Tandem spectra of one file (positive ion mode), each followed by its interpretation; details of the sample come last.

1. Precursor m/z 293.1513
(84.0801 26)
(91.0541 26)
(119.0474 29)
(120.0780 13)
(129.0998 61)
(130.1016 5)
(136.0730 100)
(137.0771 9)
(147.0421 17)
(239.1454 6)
Small ions: 91.0541 C7H7+, 84.0801 C5H10N+. Retention time: 102 s.

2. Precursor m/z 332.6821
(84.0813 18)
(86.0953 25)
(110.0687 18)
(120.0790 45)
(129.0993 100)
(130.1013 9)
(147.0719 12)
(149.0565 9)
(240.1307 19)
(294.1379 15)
Small ions: 86.0953 C5H12N+, 84.0813 C5H10N+. Retention time: 111 s.

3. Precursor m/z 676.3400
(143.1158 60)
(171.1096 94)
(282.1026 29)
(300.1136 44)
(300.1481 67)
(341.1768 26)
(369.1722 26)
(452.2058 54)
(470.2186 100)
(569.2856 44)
Unassigned. Retention time: 108 s.

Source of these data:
Sample origin: Mus musculus
Mass spectrometer: impact
Method: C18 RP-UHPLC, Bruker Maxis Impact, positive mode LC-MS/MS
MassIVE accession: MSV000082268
